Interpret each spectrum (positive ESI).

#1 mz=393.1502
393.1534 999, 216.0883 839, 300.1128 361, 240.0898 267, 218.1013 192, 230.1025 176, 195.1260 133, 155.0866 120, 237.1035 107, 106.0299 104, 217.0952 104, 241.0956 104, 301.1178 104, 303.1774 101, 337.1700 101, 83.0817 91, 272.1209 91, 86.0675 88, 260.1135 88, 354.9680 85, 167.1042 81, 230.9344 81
Likely formula C16H20N6O6 ([M+H]+, ion C16H21N6O6+). A better scan would help confirm this. (p = 0.70). Observed at 2.3 min.
Peaks:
m/z 393.1534 C16H21N6O6+ (precursor)
m/z 218.1013 C9H16NO5+
m/z 167.1042 C6H11N6+
m/z 155.0866 C12H11+
m/z 106.0299 C6H4NO+
Possible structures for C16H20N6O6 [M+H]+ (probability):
0.28 COC(=O)NC(C(=O)OC)C(O)Cc1c(C)nc2n(C)c3nc[nH]c3c(=O)n12
0.72 none of these

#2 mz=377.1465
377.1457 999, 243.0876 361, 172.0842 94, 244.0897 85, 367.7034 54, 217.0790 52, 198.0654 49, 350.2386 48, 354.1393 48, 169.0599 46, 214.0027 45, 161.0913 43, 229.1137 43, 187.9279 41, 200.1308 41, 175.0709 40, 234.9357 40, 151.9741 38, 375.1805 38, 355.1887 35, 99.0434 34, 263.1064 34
Tentatively Riboflavin, Cc1cc2nc3c(=O)[nH]c(=O)nc-3n(CC(O)C(O)C(O)CO)c2cc1C (C17H20N4O6, [M+H]+). Class: Pteridines and derivatives. (p = 0.56). Observed at 2.3 min.
Peaks:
m/z 377.1457 C17H21N4O6+ (precursor)
m/z 198.0654 C11H8N3O+
m/z 175.0709 C6H11N2O4+
m/z 169.0599 C7H9N2O3+
m/z 161.0913 C6H13N2O3+
m/z 99.0434 C5H7O2+
Possible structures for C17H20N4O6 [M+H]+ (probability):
0.56 Riboflavin, Cc1cc2nc3c(=O)[nH]c(=O)nc-3n(CC(O)C(O)C(O)CO)c2cc1C
0.09 Cc1ccc2c(nc3c(=O)[nH]c(=O)nc-3n2CC(O)C(O)C(O)CO)c1C
0.35 none of these

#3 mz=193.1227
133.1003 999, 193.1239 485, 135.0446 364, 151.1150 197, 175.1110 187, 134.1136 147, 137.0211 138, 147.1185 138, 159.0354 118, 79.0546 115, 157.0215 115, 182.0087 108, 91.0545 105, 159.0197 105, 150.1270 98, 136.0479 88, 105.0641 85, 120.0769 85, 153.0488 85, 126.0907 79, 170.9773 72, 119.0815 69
Likely formula C12H16O2 ([M+H]+, ion C12H17O2+). (p = 0.81). Observed at 2.3 min.
Peaks:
m/z 193.1239 C12H17O2+ (precursor)
m/z 175.1110 C12H15O+ (loss of H2O)
m/z 135.0446 C8H7O2+ (loss of C4H10)
m/z 133.1003 C10H13+ (loss of C2H4O2)
m/z 91.0545 C7H7+
m/z 79.0546 C6H7+
Possible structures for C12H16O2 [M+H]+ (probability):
0.15 (4-prop-1-en-2-ylcyclohex-2-en-1-ylidene)methyl acetate, C=C(C)C1C=CC(=COC(C)=O)CC1
0.10 CC(=O)OC1CC2CC1C1CC=CC21
0.75 none of these

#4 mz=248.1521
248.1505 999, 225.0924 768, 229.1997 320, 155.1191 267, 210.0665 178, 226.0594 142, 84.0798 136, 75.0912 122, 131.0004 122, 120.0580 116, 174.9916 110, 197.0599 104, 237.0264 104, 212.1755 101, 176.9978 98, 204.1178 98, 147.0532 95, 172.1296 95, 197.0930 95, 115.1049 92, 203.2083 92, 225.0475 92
Precursor loses HCl to 212.1755. Low-mass fragments fit 155.1191 C8H15N2O+, 84.0798 C5H10N+, 75.0912 C3H11N2+. Possible markers: 84.0798 (lysine or pipecolate immonium). Observed at 2.3 min.

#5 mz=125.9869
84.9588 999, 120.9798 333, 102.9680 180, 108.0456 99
Likely calcium adduct ion: CaC3H4NO2+. (p = 0.65). Observed at 2.3 min.

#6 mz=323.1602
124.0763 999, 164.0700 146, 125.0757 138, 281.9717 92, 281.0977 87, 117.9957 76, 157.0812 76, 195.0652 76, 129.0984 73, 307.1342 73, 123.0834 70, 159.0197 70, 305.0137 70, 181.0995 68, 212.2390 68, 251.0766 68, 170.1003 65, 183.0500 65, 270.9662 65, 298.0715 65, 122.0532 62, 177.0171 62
Likely formula C16H22N2O5 ([M+H]+, ion C16H23N2O5+). (p = 0.73). Observed at 2.4 min.
Peaks:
m/z 195.0652 C10H11O4+
m/z 177.0171 C9H5O4+
m/z 164.0700 C9H10NO2+
m/z 124.0763 C7H10NO+

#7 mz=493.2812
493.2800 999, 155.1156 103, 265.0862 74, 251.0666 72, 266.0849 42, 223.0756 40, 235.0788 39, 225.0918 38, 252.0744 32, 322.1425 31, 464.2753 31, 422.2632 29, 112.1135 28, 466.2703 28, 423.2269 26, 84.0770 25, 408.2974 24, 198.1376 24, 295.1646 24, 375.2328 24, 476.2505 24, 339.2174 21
Composition C28H37N4O4+; not identified further. A better scan would help confirm this. Observed at 2.4 min.

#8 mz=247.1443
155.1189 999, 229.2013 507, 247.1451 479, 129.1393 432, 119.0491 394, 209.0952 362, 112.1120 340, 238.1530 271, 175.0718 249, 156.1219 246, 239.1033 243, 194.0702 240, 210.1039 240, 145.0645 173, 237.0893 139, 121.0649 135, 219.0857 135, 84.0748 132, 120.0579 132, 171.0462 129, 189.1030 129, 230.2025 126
Ion formula probably C14H19N2O2+. A better scan would help confirm this. Some main peaks are unassigned, so the spectrum may be mixed. Observed at 2.5 min.

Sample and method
Species: Homo sapiens
MS platform: impact
Study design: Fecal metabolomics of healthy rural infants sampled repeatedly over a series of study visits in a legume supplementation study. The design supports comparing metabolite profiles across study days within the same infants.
Extract: ethanol-water (9:1)
Material: feces
Time: day 24
Clinical group: healthy
Method: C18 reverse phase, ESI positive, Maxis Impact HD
Dataset: Malawi Legume Study
Keywords: Stool, metabolomics
Repository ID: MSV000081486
